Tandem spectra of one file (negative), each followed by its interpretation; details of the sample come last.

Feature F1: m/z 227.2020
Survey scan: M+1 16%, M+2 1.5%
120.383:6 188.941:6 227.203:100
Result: The ion is C14H27O2-. A better scan would help confirm this. Eluted at 8.0 min.

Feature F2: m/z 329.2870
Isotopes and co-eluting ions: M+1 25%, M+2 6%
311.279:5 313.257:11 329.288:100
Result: Best ion formula, uncertain: C20H39O3-. The selected precursor is its M+2 isotope peak. Eluted at 8.1 min.

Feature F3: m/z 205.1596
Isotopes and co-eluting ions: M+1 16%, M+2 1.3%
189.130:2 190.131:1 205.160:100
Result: The ion is C14H21O-. A better scan would help confirm this. Eluted at 8.3 min.

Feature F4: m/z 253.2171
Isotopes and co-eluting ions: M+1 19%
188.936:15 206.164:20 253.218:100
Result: The ion is C16H29O2-. A better scan would help confirm this. Eluted at 8.3 min.

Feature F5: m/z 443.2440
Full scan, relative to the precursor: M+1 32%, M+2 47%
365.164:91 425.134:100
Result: Best ion formula, uncertain: C20H40ClO8-. This ion alone may not settle the call. Much of the strong signal is not assigned to this ion. Eluted at 8.4 min.

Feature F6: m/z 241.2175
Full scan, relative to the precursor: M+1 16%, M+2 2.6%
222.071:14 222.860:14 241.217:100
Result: Best ion formula, uncertain: C15H29O2-. A better scan would help confirm this. Eluted at 8.4 min.

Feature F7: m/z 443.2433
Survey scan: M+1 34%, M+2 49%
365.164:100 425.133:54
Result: Best ion formula, uncertain: C20H40ClO8-. This ion alone may not settle the call. Much of the strong signal is not assigned to this ion. Eluted at 8.4 min.

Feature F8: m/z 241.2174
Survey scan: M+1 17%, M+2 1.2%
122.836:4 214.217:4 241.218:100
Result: The ion is C15H29O2-. A better scan would help confirm this. Eluted at 8.5 min.

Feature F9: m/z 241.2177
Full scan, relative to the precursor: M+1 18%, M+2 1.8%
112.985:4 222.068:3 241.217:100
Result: Best ion formula, uncertain: C15H29O2-. Eluted at 8.5 min.

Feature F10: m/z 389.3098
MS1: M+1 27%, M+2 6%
246.894:36 329.287:100[C20H41OS- (loss of C2H4O2)] 330.288:42
Result: Best ion formula, uncertain: C22H45O3S-. This ion alone may not settle the call. (p = 0.64). Eluted at 8.5 min.

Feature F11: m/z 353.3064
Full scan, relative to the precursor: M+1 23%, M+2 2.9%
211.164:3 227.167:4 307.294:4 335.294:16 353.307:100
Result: Ion C22H41O3-, likely [M-H]- of C22H42O3; structure open. Eluted at 8.5 min.

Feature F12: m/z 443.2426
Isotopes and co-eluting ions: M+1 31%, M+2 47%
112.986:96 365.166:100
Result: The ion is C26H35O6-. A better scan would help confirm this. Much of the strong signal is not assigned to this ion. Eluted at 8.5 min.

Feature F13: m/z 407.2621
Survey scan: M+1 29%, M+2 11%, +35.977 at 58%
152.950:4 327.182:6 388.797:5 389.254:100[C24H37O2S- (loss of H2O)] 390.256:55 391.220:7 391.233:5[C23H35O3S- (loss of CH4)] 391.256:10 407.265:42[C24H39O3S- (precursor)]
Result: Best ion formula, uncertain: C24H39O3S-. A better scan would help confirm this. (p = 0.74). Eluted at 8.6 min.

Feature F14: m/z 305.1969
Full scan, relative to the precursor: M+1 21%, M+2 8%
219.088:100[C9H15O6- (loss of C6H14)] 220.091:19 289.167:42[C14H25O6- (loss of CH4)] 290.167:10 291.165:6 305.197:33[C15H29O6- (precursor)]
Result: Best ion formula, uncertain: C15H29O6-. A better scan would help confirm this. (p = 0.79). Eluted at 8.6 min.

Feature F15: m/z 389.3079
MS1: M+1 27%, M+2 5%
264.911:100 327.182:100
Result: Best ion formula, uncertain: C25H41O3-. A better scan would help confirm this. Much of the strong signal is not assigned to this ion. Eluted at 8.6 min.

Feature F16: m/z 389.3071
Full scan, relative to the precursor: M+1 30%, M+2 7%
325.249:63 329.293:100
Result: The ion is C25H41O3-. A better scan would help confirm this. Much of the strong signal is not assigned to this ion. Eluted at 8.7 min.

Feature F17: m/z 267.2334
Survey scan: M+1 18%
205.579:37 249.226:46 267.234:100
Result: The ion is C17H31O2-. Possibly formed in the source. Eluted at 8.7 min.

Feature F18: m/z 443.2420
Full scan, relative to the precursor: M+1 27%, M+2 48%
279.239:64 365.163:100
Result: The ion is C26H35O6-. A better scan would help confirm this. Much of the strong signal is not assigned to this ion. Eluted at 8.7 min.

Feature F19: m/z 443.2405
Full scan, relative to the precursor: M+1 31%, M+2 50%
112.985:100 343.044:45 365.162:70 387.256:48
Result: Best ion formula, uncertain: C20H40ClO8-. This ion alone may not settle the call. Much of the strong signal is not assigned to this ion. Eluted at 8.7 min.

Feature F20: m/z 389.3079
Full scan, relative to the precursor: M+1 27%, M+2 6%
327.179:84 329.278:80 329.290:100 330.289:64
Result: Best ion formula, uncertain: C25H41O3-. A better scan would help confirm this. Much of the strong signal is not assigned to this ion. Eluted at 8.8 min.

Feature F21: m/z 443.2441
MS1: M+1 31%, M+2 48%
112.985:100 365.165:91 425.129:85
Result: The ion is C26H35O6-. A better scan would help confirm this. Much of the strong signal is not assigned to this ion. Eluted at 8.8 min.

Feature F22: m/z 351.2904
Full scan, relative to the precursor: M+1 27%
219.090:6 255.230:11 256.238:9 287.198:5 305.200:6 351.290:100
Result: Best ion formula, uncertain: C22H39O3-. Eluted at 8.8 min.

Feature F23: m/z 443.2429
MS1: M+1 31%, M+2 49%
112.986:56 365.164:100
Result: The ion is C26H35O6-. A better scan would help confirm this. Much of the strong signal is not assigned to this ion. Eluted at 8.8 min.

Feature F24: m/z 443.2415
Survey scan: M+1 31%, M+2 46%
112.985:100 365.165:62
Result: Best ion formula, uncertain: C24H40ClO3S-. This ion alone may not settle the call. Much of the strong signal is not assigned to this ion. Eluted at 8.9 min.

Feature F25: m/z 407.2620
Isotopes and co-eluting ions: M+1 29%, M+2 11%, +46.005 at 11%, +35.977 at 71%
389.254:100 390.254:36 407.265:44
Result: Best ion formula, uncertain: C24H39O3S-. A better scan would help confirm this. Eluted at 8.9 min.

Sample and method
MS platform: Bruker timsTOF
Run type: blank
Dataset: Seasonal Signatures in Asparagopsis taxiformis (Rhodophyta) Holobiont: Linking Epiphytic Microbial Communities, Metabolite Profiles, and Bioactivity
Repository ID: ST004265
